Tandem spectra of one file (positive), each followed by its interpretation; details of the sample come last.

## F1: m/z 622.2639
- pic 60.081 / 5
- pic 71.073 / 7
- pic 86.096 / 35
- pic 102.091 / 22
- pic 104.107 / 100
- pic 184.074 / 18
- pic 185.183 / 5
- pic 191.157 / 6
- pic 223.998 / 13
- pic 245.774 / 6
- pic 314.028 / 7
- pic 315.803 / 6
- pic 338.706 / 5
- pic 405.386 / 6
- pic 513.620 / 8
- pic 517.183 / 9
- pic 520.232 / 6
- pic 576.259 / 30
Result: Precursor loses CH2O2 to 576.259. Fragments with one fitting formula: 104.107 C5H14NO+, 102.091 C5H12NO+, 86.096 C5H12N+, 60.081 C3H10N+. Ranked ion formulas (unconfirmed): C34H40NO10+ 0.76. Top candidate: [M+H]+ of C34H39NO10. Observed at 7.3 min.

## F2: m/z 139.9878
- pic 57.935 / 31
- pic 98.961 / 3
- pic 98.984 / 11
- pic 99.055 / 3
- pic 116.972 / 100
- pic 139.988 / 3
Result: Reads as inorganic or metal-containing ion. (p = 0.80). Observed at 7.3 min.

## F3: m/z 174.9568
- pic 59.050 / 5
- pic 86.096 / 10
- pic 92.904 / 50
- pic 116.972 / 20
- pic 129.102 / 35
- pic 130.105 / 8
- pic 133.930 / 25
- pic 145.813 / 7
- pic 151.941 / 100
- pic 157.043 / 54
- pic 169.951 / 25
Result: Reads as inorganic or metal-containing ion. (p = 0.80). Observed at 7.4 min.

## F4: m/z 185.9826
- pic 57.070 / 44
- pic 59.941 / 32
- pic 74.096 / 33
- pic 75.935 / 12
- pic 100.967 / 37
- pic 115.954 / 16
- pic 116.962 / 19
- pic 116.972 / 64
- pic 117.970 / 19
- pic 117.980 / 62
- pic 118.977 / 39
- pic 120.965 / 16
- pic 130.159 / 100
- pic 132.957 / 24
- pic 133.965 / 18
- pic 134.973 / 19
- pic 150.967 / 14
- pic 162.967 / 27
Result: Reads as inorganic or metal-containing ion. (p = 0.80). Observed at 7.4 min.

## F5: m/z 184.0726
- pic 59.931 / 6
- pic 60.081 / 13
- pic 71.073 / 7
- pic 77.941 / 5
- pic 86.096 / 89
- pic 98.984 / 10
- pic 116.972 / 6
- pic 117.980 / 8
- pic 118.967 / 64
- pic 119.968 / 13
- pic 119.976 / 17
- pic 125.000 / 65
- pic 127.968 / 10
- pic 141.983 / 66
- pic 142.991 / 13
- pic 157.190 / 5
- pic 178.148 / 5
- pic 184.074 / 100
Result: Precursor loses C3H9N to 125.000, H3PO4 to 86.096. [M]+ of C5H15NO4P, probably Phosphocholine, C[N+](C)(C)CCOP(=O)([O-])O. Observed at 7.5 min.

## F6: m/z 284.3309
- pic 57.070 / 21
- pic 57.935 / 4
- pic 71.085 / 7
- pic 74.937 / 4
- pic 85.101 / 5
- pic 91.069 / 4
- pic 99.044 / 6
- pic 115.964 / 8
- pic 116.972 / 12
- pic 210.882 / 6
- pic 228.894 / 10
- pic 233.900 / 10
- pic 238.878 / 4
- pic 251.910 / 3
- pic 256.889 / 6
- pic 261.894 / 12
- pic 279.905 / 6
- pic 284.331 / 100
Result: Composition C19H42N+; not identified further. A better scan would help confirm this. Observed at 7.5 min.

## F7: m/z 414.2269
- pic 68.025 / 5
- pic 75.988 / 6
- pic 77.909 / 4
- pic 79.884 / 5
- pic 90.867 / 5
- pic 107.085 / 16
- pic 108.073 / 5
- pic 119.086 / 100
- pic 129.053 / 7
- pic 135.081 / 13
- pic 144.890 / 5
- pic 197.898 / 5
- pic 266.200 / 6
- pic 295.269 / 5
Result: Likely formula C24H28O5 ([M+NH4]+, ion C24H32NO5+). A better scan would help confirm this. (p = 0.90). Observed at 7.5 min.

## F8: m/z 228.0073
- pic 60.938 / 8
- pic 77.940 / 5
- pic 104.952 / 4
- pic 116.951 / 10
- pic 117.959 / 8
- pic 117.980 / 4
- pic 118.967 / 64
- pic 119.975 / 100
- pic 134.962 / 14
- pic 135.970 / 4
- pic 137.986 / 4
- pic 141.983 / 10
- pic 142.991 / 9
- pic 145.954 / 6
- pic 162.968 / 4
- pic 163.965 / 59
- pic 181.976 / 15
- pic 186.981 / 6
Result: Reads as inorganic or metal-containing ion. (p = 0.80). Observed at 7.5 min.

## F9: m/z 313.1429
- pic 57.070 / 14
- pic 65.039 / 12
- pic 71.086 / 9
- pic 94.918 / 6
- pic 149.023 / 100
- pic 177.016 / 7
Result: Tentatively Benzyl butyl phthalate, CCCCOC(=O)c1ccccc1C(=O)OCc1ccccc1 or a related isomer (C19H20O4, [M+H]+). Class: Benzene and substituted derivatives. (p = 0.66). Observed at 7.6 min.
Ranked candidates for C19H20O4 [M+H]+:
- Benzyl butyl phthalate, CCCCOC(=O)c1ccccc1C(=O)OCc1ccccc1: 0.30
- 1-O-pentyl 2-O-phenyl benzene-1,2-dicarboxylate, CCCCCOC(=O)c1ccccc1C(=O)Oc1ccccc1: 0.08
- something else: 0.62

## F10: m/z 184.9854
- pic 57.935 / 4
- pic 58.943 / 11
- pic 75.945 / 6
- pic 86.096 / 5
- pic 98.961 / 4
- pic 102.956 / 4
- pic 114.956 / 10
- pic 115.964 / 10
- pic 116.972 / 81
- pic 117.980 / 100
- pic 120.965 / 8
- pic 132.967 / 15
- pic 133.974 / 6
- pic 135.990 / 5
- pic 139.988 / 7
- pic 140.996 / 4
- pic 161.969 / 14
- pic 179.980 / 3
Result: Reads as inorganic or metal-containing ion. (p = 0.80). Observed at 7.6 min.

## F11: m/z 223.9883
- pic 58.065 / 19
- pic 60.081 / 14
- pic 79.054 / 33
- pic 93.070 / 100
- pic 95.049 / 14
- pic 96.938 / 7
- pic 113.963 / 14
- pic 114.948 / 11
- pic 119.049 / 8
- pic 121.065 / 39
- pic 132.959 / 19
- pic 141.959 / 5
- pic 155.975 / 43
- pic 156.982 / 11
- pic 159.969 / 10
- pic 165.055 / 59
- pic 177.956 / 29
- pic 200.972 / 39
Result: Reads as inorganic or metal-containing ion. A better scan would help confirm this. (p = 0.78). Observed at 7.6 min.

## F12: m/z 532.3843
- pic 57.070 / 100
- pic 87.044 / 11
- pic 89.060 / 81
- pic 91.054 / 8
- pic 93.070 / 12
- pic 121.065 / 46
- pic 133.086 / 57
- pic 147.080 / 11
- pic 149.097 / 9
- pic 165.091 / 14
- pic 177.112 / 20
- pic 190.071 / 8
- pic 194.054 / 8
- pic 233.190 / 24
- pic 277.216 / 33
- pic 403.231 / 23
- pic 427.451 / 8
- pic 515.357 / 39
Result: Precursor loses NH3 to 515.357. [M+NH4]+ of C28H50O8, probably CC(C)(C)CC(C)(C)c1ccc(OCCOCCOCCOCCOCCOCCOCCO)cc1. Class: Benzene and substituted derivatives. (p = 0.76). Observed at 7.6 min.
Ranked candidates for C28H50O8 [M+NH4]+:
- CC(C)(C)CC(C)(C)c1ccc(OCCOCCOCCOCCOCCOCCOCCO)cc1: 0.76
- something else: 0.24

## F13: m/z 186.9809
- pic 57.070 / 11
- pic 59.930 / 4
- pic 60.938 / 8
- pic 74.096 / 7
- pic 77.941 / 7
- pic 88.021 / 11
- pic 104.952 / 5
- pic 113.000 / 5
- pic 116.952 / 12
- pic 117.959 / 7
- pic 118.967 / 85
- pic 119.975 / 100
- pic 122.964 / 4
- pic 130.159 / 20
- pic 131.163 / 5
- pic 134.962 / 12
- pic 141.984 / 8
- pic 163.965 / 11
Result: Reads as inorganic or metal-containing ion. (p = 0.80). Observed at 7.7 min.

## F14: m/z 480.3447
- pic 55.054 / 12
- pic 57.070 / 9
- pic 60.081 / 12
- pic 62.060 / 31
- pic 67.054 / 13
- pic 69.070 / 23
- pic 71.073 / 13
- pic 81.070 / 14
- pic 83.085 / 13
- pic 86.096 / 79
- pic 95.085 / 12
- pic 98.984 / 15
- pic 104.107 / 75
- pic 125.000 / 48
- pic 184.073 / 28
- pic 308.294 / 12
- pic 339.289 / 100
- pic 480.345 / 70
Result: Likely the lipid LPC O-16:1 (C24H50NO6P, [M+H]+). (p = 0.85). Observed at 7.7 min.

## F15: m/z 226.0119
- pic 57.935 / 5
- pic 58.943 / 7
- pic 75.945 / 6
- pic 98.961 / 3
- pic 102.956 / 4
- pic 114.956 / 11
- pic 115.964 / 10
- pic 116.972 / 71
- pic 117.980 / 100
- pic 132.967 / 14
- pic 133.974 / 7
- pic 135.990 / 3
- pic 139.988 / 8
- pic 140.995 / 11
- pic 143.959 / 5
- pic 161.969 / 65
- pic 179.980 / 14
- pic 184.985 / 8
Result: Reads as inorganic or metal-containing ion. (p = 0.80). Observed at 7.8 min.

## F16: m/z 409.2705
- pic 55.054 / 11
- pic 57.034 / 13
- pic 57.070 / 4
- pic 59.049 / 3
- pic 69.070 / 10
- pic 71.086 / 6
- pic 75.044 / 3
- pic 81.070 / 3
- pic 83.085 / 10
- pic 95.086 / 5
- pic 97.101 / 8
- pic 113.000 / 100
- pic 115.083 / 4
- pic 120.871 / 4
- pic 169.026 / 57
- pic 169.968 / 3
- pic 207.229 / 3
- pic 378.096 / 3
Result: Likely formula C20H41O6P ([M+H]+, ion C20H42O6P+). (p = 0.89). Observed at 7.8 min.
Ranked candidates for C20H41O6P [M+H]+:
- CCCCCCCCCCCCCCCC1OCC(COP(=O)(O)OC)O1 (in silico): 0.19
- something else: 0.81

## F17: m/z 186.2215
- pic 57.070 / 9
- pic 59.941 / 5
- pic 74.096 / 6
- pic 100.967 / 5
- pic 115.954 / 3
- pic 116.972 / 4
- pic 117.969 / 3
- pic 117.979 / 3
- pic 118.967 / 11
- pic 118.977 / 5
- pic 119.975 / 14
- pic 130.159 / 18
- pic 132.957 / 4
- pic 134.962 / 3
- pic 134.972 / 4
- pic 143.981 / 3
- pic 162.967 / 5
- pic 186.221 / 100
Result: Precursor loses C4H8 to 130.159. Composition C12H28N+; not identified further. Observed at 7.9 min.

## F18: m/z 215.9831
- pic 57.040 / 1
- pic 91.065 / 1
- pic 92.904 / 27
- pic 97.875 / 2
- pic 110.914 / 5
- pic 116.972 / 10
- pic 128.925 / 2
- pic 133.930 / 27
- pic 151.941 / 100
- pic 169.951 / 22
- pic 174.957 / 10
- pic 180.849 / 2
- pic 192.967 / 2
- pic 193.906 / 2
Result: Reads as inorganic or metal-containing ion. (p = 0.80). Observed at 7.9 min.

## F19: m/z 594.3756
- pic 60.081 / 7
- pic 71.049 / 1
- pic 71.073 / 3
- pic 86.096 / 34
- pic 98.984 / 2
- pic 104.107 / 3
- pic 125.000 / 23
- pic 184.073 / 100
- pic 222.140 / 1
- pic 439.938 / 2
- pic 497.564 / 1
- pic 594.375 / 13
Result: Likely the lipid PC 21:1;O (C29H57NO9P, [M]+). (p = 0.85). Observed at 7.9 min.

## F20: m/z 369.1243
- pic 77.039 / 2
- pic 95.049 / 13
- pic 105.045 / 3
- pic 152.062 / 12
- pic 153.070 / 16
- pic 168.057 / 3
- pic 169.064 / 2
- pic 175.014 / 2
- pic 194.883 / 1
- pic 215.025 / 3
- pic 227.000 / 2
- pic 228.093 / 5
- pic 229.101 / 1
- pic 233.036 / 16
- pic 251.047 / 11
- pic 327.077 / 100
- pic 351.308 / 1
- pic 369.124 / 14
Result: Precursor loses C3H6 to 327.077. Tentatively diphenyl (4-propan-2-ylphenyl) phosphate, CC(C)c1ccc(OP(=O)(Oc2ccccc2)Oc2ccccc2)cc1 or a related isomer (C21H21O4P, [M+H]+). Class: Organic phosphoric acids and derivatives. (p = 0.51). Observed at 7.9 min.
Ranked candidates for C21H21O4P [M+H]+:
- 2-Isopropylphenyl diphenyl phosphate, CC(C)c1ccccc1OP(=O)(Oc1ccccc1)Oc1ccccc1: 0.30
- diphenyl (4-propan-2-ylphenyl) phosphate, CC(C)c1ccc(OP(=O)(Oc2ccccc2)Oc2ccccc2)cc1: 0.19
- diphenyl (3-propan-2-ylphenyl) phosphate, CC(C)c1cccc(OP(=O)(Oc2ccccc2)Oc2ccccc2)c1: 0.03
- something else: 0.48

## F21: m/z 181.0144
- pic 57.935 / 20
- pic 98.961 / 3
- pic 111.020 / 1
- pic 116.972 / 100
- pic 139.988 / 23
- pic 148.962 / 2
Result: Reads as inorganic or metal-containing ion. (p = 0.80). Observed at 7.9 min.

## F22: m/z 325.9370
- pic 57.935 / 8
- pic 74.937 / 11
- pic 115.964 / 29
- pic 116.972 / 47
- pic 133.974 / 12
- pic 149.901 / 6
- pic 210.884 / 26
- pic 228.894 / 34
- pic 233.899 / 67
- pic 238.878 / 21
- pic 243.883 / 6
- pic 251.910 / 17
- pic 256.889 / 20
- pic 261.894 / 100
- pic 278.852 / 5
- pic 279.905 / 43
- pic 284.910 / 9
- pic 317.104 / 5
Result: Reads as inorganic or metal-containing ion. (p = 0.80). Observed at 8.1 min.

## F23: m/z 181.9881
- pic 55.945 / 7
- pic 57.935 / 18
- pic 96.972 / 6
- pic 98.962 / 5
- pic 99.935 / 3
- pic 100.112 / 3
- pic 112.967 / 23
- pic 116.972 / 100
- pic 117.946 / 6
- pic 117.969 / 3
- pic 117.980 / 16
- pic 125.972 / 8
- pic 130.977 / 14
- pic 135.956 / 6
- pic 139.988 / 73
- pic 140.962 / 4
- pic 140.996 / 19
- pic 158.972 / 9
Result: Reads as inorganic or metal-containing ion. (p = 0.80). Observed at 8.1 min.

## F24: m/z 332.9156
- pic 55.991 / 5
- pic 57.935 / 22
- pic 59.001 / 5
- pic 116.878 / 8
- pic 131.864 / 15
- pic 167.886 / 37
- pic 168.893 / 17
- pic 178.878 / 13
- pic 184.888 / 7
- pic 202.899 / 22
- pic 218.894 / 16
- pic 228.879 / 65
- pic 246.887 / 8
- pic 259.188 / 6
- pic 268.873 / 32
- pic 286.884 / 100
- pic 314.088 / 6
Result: Reads as inorganic or metal-containing ion. (p = 0.80). Observed at 8.1 min.

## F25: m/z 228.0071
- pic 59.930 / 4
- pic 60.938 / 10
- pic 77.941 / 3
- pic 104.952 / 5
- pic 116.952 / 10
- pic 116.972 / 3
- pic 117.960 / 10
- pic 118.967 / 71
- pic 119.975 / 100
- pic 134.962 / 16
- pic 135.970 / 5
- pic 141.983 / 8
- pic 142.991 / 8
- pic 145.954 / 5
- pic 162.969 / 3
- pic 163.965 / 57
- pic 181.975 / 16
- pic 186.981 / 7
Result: Reads as inorganic or metal-containing ion. (p = 0.80). Observed at 8.1 min.

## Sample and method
Species: Mus musculus
Acquired on: Q Exactive
Extract: 70% methanol
Material: gallbladder
Data set: BAAT knockout mouse metabolome
MassIVE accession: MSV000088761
